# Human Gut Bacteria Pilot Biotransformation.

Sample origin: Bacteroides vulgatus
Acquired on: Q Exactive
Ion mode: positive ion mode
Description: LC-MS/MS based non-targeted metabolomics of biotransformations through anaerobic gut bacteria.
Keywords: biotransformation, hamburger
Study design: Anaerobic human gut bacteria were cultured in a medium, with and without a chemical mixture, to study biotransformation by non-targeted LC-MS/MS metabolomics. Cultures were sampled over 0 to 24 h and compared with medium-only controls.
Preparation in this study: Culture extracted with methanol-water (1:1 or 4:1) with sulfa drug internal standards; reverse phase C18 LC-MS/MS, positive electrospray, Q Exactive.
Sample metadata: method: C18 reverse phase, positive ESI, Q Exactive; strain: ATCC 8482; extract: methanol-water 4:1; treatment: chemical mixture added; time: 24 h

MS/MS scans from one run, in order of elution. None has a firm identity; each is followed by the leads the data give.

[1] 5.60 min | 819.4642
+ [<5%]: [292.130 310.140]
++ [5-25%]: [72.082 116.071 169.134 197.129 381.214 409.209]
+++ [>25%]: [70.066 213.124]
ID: Small ions: 169.134 C9H17N2O+, 116.071 C5H10NO2+, 72.082 C4H10N+. No confident formula. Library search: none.

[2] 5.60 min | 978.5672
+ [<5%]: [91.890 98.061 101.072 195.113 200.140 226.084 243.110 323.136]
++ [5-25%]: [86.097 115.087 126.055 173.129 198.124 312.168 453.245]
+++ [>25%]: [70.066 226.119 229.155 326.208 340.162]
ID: Tentative composition C45H76N11O13+.

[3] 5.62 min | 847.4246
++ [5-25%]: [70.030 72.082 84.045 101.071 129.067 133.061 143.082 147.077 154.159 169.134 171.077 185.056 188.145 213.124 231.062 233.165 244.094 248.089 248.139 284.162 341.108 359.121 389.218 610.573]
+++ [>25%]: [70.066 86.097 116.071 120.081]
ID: Likely formula C39H58N8O13 ([M+H]+, ion C39H59N8O13+).

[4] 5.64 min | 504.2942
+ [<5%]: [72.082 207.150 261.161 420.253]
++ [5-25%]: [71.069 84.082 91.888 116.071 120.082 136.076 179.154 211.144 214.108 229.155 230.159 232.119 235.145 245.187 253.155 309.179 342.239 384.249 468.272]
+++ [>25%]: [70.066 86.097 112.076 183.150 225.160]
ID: Tentative composition C23H42N3O9+. A better scan would help confirm this.

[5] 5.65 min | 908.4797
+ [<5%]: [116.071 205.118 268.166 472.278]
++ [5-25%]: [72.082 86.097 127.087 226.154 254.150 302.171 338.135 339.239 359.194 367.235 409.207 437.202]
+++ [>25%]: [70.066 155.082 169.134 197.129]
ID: Small ions: 169.134 C9H17N2O+, 155.082 C7H11N2O2+, 127.087 C6H11N2O+. No confident formula. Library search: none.

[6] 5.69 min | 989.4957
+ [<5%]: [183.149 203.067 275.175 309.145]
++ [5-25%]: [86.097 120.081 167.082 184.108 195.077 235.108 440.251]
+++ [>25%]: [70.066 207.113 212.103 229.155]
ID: Fragments: 229.155 C11H21N2O3+, 70.066 C4H8N+. Tentative composition C45H69N10O15+.

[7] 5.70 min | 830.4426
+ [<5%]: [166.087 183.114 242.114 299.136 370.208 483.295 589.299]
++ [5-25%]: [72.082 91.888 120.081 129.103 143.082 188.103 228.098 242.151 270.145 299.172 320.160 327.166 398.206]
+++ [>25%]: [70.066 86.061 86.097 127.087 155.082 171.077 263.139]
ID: Likely formula C39H59N9O11 ([M+H]+, ion C39H60N9O11+).

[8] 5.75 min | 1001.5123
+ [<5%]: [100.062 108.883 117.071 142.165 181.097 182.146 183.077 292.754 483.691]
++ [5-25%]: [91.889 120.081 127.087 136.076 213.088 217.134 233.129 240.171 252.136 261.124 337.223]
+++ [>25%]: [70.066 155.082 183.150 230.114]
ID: Tentatively CCC(C)C(NC(=O)C1CCCN1C(=O)CNC(=O)C1CCCN1C(=O)C(Cc1ccccc1)NC(=O)C1CCCN1C(=O)C(N)Cc1ccc(O)cc1)C(=O)N1CCCC1C(=O)NC(CC(N)=O)C(=O)O or a related isomer (C50H68N10O12, [M+H]+).
Structure candidates for C50H68N10O12 [M+H]+, most likely first: CCC(C)C(NC(=O)C1CCCN1C(=O)CNC(=O)C1CCCN1C(=O)C(Cc1ccccc1)NC(=O)C1CCCN1C(=O)C(N)Cc1ccc(O)cc1)C(=O)N1CCCC1C(=O)NC(CC(N)=O)C(=O)O (41%) | none of these (59%)

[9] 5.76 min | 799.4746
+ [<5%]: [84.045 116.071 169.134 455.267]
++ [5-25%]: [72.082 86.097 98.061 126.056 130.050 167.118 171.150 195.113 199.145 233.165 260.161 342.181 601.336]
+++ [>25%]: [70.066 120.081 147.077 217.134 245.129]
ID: Main product ions: 245.129 C14H17N2O2+, 217.134 C13H17N2O+, 147.077 C5H11N2O3+, 120.081 C8H10N+, 98.061 C5H8NO+, 70.066 C4H8N+. Likely formula C40H62N8O9 ([M+H]+, ion C40H63N8O9+).

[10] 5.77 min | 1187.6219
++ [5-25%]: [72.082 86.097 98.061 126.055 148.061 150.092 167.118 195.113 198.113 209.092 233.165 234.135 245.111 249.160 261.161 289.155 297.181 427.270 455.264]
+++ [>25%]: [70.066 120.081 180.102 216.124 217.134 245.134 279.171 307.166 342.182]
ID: Small ions: 126.055 C6H8NO2+, 120.081 C8H10N+, 98.061 C5H8NO+. No confident formula. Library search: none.

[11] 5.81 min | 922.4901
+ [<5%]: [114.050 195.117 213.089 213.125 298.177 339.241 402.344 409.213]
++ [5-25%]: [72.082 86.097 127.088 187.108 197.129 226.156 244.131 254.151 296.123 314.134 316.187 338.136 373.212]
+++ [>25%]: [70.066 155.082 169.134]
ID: Small ions: 169.134 C9H17N2O+, 155.082 C7H11N2O2+, 72.082 C4H10N+. No confident formula. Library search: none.

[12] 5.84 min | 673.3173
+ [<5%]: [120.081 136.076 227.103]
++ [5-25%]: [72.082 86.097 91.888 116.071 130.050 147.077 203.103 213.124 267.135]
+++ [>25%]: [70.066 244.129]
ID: Small ions: 147.077 C5H11N2O3+, 130.050 C5H8NO3+, 116.071 C5H10NO2+. No confident formula. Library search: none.

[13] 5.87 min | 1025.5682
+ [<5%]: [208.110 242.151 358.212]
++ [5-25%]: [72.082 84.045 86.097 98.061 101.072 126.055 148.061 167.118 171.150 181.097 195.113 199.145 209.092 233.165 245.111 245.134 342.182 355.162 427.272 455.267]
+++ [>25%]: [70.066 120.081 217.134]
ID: Tentative composition C50H77N10O13+.

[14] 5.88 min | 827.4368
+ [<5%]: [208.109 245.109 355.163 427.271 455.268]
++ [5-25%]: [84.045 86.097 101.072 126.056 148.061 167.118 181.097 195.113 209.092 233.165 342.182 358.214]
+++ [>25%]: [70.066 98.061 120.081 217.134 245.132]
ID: Small ions: 126.056 C6H8NO2+, 120.081 C8H10N+, 98.061 C5H8NO+. No confident formula. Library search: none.

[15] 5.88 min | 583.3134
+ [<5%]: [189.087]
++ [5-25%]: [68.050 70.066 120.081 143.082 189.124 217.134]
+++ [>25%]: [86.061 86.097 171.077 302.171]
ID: Small ions: 171.077 C7H11N2O3+, 86.097 C5H12N+, 86.061 C4H8NO+. Candidate ion formulas, none certain: C31H43N4O7+ (score 0.14, explains 88%). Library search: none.

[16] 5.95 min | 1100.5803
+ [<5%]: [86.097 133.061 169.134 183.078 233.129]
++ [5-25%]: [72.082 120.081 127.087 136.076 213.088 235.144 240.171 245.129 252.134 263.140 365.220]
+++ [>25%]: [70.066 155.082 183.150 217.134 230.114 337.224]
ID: Tentatively CCC(C)C(NC(=O)C1CCCN1C(=O)CNC(=O)C1CCCN1C(=O)C(Cc1ccccc1)NC(=O)C1CCCN1C(=O)C(Cc1ccc(O)cc1)NC(=O)C(N)C(C)C)C(=O)N1CCCC1C(=O)NC(CC(N)=O)C(=O)O or a related isomer (C55H77N11O13, [M+H]+).
Structure candidates for C55H77N11O13 [M+H]+, most likely first: CCC(C)C(NC(=O)C1CCCN1C(=O)CNC(=O)C1CCCN1C(=O)C(Cc1ccccc1)NC(=O)C1CCCN1C(=O)C(Cc1ccc(O)cc1)NC(=O)C(N)C(C)C)C(=O)N1CCCC1C(=O)NC(CC(N)=O)C(=O)O (56%) | none of these (44%)

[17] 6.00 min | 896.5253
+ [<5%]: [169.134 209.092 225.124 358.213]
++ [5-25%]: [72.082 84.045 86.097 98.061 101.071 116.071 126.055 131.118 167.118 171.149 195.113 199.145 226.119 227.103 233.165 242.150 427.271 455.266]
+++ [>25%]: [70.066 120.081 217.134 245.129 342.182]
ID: Tentative composition C45H70N9O10+.

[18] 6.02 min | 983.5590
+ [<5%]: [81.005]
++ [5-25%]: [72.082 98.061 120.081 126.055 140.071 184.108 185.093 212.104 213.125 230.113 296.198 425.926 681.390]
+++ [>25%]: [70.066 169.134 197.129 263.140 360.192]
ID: Fragments: 360.192 C19H26N3O4+, 296.198 C15H26N3O3+, 263.140 C14H19N2O3+, 197.129 C10H17N2O2+, 169.134 C9H17N2O+, 70.066 C4H8N+. Likely formula C48H74N10O12 ([M+H]+, ion C48H75N10O12+).

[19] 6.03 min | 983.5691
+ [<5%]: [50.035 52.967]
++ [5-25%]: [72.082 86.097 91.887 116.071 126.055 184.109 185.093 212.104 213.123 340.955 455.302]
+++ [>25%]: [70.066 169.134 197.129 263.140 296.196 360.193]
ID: Small ions: 169.134 C9H17N2O+, 86.097 C5H12N+, 72.082 C4H10N+. No confident formula. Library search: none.
